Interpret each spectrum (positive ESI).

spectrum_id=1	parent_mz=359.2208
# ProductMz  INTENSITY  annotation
93.0695  36  C7H9+
119.0850  31  C9H11+
121.0627  37
133.1001  38  C10H13+
147.0807  21  C10H11O+
159.1154  25  C12H15+
177.1262  49  C12H17O+
178.1322  24
252.1021  26
295.2042  34  C21H27O+ loss of CH2O2 + H2O
313.2166  100  C21H29O2+ loss of CH2O2
339.1981  26
341.2061  35
359.2213  34  C22H31O4+ precursor
C22H31O4+; most likely C22H30O4 as [M+H]+. No structure assigned. Retention time: 203 s.
Candidates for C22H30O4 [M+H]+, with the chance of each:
  3-hydroxy-9-oxo-9,10-seco-23,24-bisnor-1,3,5-cholatrienoate, Cc1ccc(O)cc1CCC1C(=O)CCC2(C)C(C(C)C(=O)O)CCC12, p=10%
  CC(=O)C1CCC2C3CCC4=CC(=O)CCC4(C)C3C(OC=O)CC12C, p=7%
  Tetrahydrocannabinolic acid, CCCCCC1=CC(O)=C2C3C=C(C)C=CC3C(C)(C)OC2(C(=O)O)C1, p=3%
  other, p=80%

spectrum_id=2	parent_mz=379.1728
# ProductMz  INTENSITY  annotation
79.0541  2  C6H7+
81.0695  3  C6H9+
107.0855  2  C8H11+
119.0857  2  C9H11+
121.1002  3  C9H13+
159.1171  4  C12H15+
169.1219  3  C10H17O2+
177.1267  4  C12H17O+
259.1309  7
297.1678  2  C16H25O5+ loss of C2H3NaO2
319.1506  38  C16H24NaO5+ loss of C2H4O2
320.1568  9
321.1680  5  C18H25O5+ loss of H3NaO2
379.1718  100  C18H28NaO7+ precursor
C18H28NaO7+; most likely C18H28O7 as [M+Na]+. No structure assigned. Retention time: 203 s.

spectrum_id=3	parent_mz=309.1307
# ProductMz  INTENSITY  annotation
79.0520  6
83.0478  5  C5H7O+
95.0494  4  C6H7O+
125.0916  4
149.0188  4
151.0984  4
189.0857  5
227.1259  6  C12H19O4+ loss of C2H3NaO2
233.0616  5
233.1544  5
247.1058  5
249.1108  35  C14H17O4+ loss of H5NaO2
307.1850  16
309.1307  100  C14H22NaO6+ precursor
Ion formula probably C14H22NaO6+. Retention time: 203 s.

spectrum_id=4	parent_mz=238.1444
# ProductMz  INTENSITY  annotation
107.0865  7
109.0664  10
117.0705  4
129.0739  4
136.1102  14
137.0957  4  C9H13O+
140.0144  4
148.0770  10
162.0862  4
177.1288  9
178.1225  78  C11H16NO+ loss of C2H4O2
179.1280  6
219.1285  4
238.1441  100  C13H20NO3+ precursor
C13H20NO3+; most likely C13H19NO3 as [M+H]+. No structure assigned. This scan alone may not settle the call. Retention time: 204 s.

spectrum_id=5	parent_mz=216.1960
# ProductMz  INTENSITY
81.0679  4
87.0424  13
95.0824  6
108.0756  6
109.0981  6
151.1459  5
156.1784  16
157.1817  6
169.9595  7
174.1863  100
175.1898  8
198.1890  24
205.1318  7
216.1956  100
The ion is C12H26NO2+. This scan alone may not settle the call. Retention time: 205 s.

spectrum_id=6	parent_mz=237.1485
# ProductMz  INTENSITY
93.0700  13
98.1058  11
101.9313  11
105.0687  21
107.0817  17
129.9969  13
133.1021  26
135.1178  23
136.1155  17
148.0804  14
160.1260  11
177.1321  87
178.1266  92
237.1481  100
Ion formula probably C14H21O3+. Much of the strong signal is not assigned to this ion. Retention time: 206 s.

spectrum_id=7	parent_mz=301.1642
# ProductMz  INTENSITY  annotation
79.0542  23  C6H7+
83.0485  6  C5H7O+
93.0698  26  C7H9+
105.0704  8
121.0999  100  C9H13+
122.1030  7
125.0955  6  C8H13O+
133.1027  10
135.1142  13
151.1097  6
161.1325  20  C12H17+
183.1031  9
239.1653  6
299.1797  14
C15H25O6+; most likely C15H24O6 as [M+H]+. No structure assigned. Retention time: 207 s.

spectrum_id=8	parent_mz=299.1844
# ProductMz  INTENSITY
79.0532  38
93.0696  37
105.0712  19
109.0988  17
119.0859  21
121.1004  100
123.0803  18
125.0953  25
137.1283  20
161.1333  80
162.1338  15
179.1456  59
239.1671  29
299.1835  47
Ion formula probably C16H27O5+. Retention time: 209 s.

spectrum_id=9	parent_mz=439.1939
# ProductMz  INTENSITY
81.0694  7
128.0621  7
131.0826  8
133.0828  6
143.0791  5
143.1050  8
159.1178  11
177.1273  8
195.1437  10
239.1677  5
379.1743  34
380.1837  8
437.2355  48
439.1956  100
Fragments with one fitting formula: 81.0694 C6H9+. Retention time: 211 s.

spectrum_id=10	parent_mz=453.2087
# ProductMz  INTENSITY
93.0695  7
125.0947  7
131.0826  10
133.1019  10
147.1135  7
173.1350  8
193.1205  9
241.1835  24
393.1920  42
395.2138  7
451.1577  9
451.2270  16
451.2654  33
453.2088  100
Ion formula probably C21H34NaO9+. Retention time: 212 s.

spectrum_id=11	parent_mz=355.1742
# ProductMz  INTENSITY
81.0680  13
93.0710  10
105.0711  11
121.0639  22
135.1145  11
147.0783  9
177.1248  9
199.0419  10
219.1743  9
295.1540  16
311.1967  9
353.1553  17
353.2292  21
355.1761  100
Not annotated. Retention time: 212 s.

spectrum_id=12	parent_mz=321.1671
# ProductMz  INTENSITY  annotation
79.0513  4
81.0693  5  C6H9+
95.0879  5
121.1043  4
122.1032  4
160.1201  3
169.1065  3
173.1300  4
179.1387  4
202.1136  3
261.1447  32  C14H22NaO3+ loss of C2H4O2
262.1479  5
273.2183  3
321.1665  100  C16H26NaO5+ precursor
Ion formula probably C16H26NaO5+. Retention time: 214 s.

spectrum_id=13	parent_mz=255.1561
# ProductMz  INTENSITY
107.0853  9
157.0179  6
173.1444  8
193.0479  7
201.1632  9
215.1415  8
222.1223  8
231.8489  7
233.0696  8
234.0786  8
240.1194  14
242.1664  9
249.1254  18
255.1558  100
No annotation. Retention time: 215 s.

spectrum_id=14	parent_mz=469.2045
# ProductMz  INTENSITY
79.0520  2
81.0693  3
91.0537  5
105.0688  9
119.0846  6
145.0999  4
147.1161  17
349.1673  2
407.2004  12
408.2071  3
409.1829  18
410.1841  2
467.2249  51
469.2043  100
Mass differences fit C2H4O2 to 409.1829. Fragments with one fitting formula: 147.1161 C11H15+, 145.0999 C11H13+, 119.0846 C9H11+, 105.0688 C8H9+, 91.0537 C7H7+, 81.0693 C6H9+. Retention time: 218 s.

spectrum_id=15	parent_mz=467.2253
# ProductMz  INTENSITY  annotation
91.0536  3  C7H7+
105.0694  5  C8H9+
145.1008  2  C11H13+
147.1162  19  C11H15+
171.1389  3
187.1475  2  C14H19+
241.1856  3
347.1808  4  C18H28NaO5+
407.2057  19  C22H31O7+ loss of H5NaO2
408.2100  5
409.1824  7
409.2225  2  C22H33O7+ loss of H3NaO2
465.2116  4
467.2243  100  C22H36NaO9+ precursor
Ion formula probably C22H36NaO9+. Retention time: 220 s.

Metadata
Organism: Homo sapiens
Instrument: maXis
Method: maXis QTOF LC-MS
Data set: American Gut Project - Subset of High vs Low Plant Eaters - MZmine Processing for FBMN
